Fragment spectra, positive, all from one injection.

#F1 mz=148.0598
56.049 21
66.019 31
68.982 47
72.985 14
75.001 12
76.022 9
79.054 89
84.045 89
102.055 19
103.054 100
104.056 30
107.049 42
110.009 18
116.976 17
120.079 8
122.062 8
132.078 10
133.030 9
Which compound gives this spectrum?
The ion is C5H10NO4+. Some main peaks are unassigned, so the spectrum may be mixed. RT 3.8 min.

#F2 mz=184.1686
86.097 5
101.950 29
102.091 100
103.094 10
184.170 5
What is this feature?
Ion C11H22NO+, likely [M+H]+ of C11H21NO; structure open. RT 3.9 min.
Ranked candidates for C11H21NO [M+H]+: N-cyclohexylpentanamide, CCCCC(=O)NC1CCCCC1, p=5%; N-cyclohexyl-3-methylbutanamide, CC(C)CC(=O)NC1CCCCC1, p=4%; N-cyclohexyl-2-methylbutanamide, CCC(C)C(=O)NC1CCCCC1, p=4%; none of these, p=87%
Annotated peaks: m/z 184.170 C11H22NO+ (precursor); m/z 102.091 C5H12NO+ (C6H10 lost); m/z 86.097 C5H12N+ (C6H10O lost)

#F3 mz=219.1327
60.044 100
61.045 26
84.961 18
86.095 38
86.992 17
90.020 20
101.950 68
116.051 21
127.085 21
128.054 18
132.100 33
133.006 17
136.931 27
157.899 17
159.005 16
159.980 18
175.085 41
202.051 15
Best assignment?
Tentatively Serylleucine, CC(C)CC(NC(=O)C(N)CO)C(=O)O or a related isomer (C9H18N2O4, [M+H]+). Some main peaks are unassigned, so the spectrum may be mixed. RT 4.0 min.

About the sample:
Species named by the depositors: Homo sapiens
Mass spectrometer: 6545 Q-TOF LC/MS
Dataset: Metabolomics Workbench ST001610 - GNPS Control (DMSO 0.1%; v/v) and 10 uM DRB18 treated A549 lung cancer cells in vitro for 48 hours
Keywords: GNPS, Metabolomics, Metabolomics Workbench
